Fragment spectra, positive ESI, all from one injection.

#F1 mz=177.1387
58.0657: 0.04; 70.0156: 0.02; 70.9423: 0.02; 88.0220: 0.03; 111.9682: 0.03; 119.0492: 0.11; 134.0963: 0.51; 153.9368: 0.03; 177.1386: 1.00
Ion C11H17N2+, likely [M+H]+ of C11H16N2; structure open. Estimated probability 0.89. Eluted at 5.9 min.
Structure candidates for C11H16N2 [M+H]+, most likely first: 1-(3-Methylphenyl)piperazine, Cc1cccc(N2CCNCC2)c1, p=0.20; 1-(4-methylphenyl)piperazine, Cc1ccc(N2CCNCC2)cc1, p=0.05; Ortho-Methylphenylpiperazine, Cc1ccccc1N1CCNCC1, p=0.03; 1-methyl-3-phenylpiperazine, CN1CCNC(c2ccccc2)C1, p=0.03; something else, p=0.69
Peaks: 58.0657 = C3H8N+; 134.0963 = C9H12N+ (loss of C2H5N); 177.1386 = C11H17N2+ precursor

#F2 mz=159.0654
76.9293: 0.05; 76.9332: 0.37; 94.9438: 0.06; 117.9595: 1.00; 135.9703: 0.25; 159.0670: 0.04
Reads as inorganic or metal-containing ion. Estimated probability 0.80. Eluted at 5.8 min.

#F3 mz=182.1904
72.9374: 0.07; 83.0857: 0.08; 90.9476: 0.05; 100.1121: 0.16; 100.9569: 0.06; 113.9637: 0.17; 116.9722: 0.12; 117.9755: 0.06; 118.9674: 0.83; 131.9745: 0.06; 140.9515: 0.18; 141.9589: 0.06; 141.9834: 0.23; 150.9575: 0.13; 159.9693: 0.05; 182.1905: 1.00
The ion is C12H24N+. Much of the strong signal is not assigned to this ion. Eluted at 5.9 min.

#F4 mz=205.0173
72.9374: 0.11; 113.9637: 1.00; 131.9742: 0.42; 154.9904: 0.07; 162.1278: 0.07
Reads as inorganic or metal-containing ion. Estimated probability 0.80. Eluted at 6.1 min.

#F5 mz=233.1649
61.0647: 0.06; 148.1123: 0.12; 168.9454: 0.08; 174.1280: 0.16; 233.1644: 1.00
Ion formula probably C14H21N2O+. Estimated probability 0.57. Eluted at 6.0 min.
Peaks: 61.0647 = C3H9O+; 148.1123 = C10H14N+ (loss of C4H7NO); 174.1280 = C12H16N+ (loss of C2H5NO); 233.1644 = C14H21N2O+ precursor

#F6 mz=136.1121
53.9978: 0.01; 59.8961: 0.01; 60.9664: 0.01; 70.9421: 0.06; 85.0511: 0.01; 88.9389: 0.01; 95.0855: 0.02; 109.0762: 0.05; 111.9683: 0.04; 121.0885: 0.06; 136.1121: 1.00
The ion is C9H14N+. Eluted at 5.8 min.

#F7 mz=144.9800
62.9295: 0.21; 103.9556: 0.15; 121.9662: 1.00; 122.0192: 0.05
Reads as inorganic or metal-containing ion. This scan alone may not settle the call. Estimated probability 0.78. Eluted at 6.0 min.

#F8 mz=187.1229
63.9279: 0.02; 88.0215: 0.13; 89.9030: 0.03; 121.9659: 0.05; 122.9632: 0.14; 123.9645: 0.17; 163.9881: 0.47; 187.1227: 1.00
Ion formula probably C12H15N2+. This scan alone may not settle the call. Eluted at 5.7 min.

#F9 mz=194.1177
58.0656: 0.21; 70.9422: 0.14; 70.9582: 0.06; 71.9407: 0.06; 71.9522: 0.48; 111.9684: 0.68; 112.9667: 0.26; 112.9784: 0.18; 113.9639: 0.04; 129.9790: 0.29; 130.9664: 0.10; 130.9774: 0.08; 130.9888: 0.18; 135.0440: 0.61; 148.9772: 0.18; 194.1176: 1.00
Ion C11H16NO2+, likely [M]+ of C11H16NO2; structure open. Much of the strong signal is not assigned to this ion. Eluted at 5.9 min.

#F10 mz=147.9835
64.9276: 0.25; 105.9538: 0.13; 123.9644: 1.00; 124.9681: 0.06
Reads as inorganic or metal-containing ion. Estimated probability 0.80. Eluted at 6.1 min.

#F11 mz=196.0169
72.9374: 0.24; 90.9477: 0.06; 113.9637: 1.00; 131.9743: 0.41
Reads as inorganic or metal-containing ion. Estimated probability 0.80. Eluted at 5.9 min.

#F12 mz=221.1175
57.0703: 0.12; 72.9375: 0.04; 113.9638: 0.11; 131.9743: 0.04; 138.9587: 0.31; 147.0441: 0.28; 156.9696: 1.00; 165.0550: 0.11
Ion C13H17O3+, likely [M+H]+ of C13H16O3; structure open. Much of the strong signal is not assigned to this ion. Eluted at 6.0 min.

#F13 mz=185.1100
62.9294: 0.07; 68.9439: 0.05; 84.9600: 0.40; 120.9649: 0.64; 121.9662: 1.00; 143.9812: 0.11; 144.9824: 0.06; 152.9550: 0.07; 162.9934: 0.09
Reads as inorganic or metal-containing ion. Estimated probability 0.80. Eluted at 6.2 min.

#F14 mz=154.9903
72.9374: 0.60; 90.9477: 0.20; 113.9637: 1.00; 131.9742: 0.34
Reads as inorganic or metal-containing ion. Estimated probability 0.80. Eluted at 6.0 min.

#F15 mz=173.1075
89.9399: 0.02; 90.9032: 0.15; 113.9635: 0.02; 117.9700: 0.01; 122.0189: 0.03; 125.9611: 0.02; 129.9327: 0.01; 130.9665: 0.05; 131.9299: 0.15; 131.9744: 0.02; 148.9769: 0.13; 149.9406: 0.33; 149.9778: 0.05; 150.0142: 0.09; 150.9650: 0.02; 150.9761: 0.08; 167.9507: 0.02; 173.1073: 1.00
Reads as inorganic or metal-containing ion. Estimated probability 0.80. Eluted at 5.8 min.

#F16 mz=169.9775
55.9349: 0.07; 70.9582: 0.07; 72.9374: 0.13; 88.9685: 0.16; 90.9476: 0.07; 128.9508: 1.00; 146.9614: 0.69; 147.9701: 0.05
Reads as inorganic or metal-containing ion. Estimated probability 0.80. Eluted at 5.9 min.

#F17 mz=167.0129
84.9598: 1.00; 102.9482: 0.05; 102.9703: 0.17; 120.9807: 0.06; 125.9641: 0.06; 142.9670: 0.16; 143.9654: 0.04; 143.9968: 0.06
Reads as inorganic or metal-containing ion. Estimated probability 0.80. Eluted at 6.1 min.

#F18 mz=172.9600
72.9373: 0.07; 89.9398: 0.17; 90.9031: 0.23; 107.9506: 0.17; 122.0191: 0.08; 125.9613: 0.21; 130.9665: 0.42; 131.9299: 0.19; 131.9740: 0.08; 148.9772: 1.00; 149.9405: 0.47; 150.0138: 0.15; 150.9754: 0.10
Reads as inorganic or metal-containing ion. Estimated probability 0.80. Eluted at 5.9 min.

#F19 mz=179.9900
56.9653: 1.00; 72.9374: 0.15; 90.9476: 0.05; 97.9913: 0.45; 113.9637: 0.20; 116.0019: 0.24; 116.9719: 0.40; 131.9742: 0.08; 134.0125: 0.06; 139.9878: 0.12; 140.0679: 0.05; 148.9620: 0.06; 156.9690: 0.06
Reads as inorganic or metal-containing ion. Estimated probability 0.80. Eluted at 6.0 min.

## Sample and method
MS platform: Q Exactive
Method: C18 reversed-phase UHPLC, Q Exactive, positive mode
Run type: blank
Study: SEED - Rat Cecum
Repository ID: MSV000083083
